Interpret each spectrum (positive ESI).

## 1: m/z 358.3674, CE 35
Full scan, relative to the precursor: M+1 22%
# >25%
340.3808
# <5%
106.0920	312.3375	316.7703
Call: Ion formula probably C22H48NO2+. Some main peaks are unassigned, so the spectrum may be mixed. Elutes at 69.5 min.

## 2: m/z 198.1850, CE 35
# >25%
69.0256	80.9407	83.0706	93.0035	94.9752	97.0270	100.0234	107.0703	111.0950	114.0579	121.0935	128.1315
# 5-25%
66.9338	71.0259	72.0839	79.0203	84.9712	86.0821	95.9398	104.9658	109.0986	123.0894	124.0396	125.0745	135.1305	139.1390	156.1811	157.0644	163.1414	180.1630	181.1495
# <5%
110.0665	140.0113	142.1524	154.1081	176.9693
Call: Formula: undetermined. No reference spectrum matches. Elutes at 69.7 min.

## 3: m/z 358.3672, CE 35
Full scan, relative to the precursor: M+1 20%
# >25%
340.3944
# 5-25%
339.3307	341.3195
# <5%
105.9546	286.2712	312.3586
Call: Ion formula probably C22H48NO2+. This scan alone may not settle the call. Some main peaks are unassigned, so the spectrum may be mixed. Elutes at 69.9 min.

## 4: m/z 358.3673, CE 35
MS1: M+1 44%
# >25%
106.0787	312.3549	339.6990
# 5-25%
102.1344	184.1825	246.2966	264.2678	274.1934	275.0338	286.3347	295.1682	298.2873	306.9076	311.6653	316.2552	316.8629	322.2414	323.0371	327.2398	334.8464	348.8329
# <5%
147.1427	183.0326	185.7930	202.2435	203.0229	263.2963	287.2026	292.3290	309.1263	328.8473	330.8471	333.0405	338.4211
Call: Ion formula probably C22H48NO2+. This scan alone may not settle the call. Some main peaks are unassigned, so the spectrum may be mixed. Elutes at 69.9 min.

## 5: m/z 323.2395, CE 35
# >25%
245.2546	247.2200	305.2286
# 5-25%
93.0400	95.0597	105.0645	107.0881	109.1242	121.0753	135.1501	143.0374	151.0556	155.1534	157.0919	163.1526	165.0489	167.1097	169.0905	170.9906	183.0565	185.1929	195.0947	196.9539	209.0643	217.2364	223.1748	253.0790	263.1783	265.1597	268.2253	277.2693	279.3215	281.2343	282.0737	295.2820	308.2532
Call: Precursor loses H2O to 305.2286. Low-mass fragments fit 95.0597 C5H7N2+. Formula: undetermined. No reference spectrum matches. Elutes at 70.0 min.

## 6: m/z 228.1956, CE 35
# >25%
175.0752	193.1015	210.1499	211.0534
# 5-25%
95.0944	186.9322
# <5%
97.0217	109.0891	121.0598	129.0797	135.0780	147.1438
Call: Ion formula probably C13H26NO2+. Some main peaks are unassigned, so the spectrum may be mixed. Elutes at 70.0 min.

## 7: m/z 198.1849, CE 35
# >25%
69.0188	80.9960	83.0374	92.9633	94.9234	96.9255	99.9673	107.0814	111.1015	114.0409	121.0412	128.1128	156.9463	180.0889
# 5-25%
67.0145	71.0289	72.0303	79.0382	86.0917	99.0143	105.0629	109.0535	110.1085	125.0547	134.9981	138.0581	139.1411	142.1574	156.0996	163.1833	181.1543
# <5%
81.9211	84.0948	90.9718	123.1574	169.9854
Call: Ion formula probably C12H24NO+. Some main peaks are unassigned, so the spectrum may be mixed. Elutes at 70.1 min.

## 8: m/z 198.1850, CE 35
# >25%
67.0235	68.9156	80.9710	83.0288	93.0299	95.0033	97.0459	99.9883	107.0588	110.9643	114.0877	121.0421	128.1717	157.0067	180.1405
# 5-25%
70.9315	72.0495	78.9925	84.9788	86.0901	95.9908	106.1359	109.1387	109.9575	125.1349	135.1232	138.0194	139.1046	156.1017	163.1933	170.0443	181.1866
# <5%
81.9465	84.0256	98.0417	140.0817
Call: Ion formula probably C12H24NO+. Some main peaks are unassigned, so the spectrum may be mixed. Elutes at 70.1 min.

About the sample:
Mass spectrometer: LTQ-FT (Thermo Fisher Scientific)
Run details: blank or medium control
Study: LC-MS analysis of parsley
Repository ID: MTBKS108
